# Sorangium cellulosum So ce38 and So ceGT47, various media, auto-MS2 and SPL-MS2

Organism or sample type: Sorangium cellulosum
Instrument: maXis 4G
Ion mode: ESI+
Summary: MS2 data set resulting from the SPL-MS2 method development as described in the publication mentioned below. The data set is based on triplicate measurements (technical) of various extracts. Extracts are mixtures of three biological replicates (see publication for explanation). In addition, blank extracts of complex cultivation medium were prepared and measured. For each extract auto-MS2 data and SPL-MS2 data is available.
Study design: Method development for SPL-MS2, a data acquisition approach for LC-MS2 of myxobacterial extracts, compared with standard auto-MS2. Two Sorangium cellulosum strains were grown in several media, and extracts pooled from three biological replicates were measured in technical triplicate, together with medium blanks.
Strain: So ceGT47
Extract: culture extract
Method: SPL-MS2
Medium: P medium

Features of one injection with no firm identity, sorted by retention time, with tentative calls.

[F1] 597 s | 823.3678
307.1465:1.000
250.1259:0.847 (C14H20NOS+)
412.1885:0.364
308.1502:0.206
251.1291:0.202
394.1787:0.167
413.1909:0.089
395.1801:0.054
252.1213:0.051
268.1357:0.045 (C14H22NO2S+)
[2M+H]+ of C19H29N3O5S; a weak lead is Lipothiazole D, CC(C)CCCCCc1nc(C=CC(=O)NCC(=O)NC(CO)C(=O)O)cs1 or something close to it. This ion alone may not settle the call. Confidence 0.52.

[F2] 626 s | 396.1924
250.1252:1.000 (C14H20NOS+)
251.1288:0.177
300.1950:0.105 (C19H26NO2+)
252.1214:0.063 (C13H18NO4+)
236.1082:0.056 (C16H14NO+)
Likely formula C19H29N3O4S ([M+H]+, ion C19H30N3O4S+). Likely class: Carboxylic acids and derivatives. Confidence 0.85.

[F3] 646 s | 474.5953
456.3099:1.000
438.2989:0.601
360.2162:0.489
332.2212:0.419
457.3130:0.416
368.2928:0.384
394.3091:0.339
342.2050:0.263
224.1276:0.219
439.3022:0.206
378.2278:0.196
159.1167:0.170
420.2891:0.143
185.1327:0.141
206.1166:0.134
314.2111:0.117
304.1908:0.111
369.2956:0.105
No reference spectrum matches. No formula scored well. Low-mass fragments fit 159.1167 C12H15+.

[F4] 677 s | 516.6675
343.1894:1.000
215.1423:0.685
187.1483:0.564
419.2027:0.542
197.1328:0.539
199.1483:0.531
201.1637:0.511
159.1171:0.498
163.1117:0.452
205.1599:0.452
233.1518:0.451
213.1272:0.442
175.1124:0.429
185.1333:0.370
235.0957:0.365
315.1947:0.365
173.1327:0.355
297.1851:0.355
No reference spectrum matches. No formula scored well. Low-mass fragments fit 173.1327 C13H17+, 159.1171 C12H15+.

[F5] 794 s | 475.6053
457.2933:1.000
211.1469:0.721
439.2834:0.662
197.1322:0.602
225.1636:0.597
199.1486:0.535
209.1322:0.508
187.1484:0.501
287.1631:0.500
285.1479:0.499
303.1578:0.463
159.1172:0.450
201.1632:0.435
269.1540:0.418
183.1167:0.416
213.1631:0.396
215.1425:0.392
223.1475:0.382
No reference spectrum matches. No formula scored well. Low-mass fragments fit 159.1172 C12H15+.
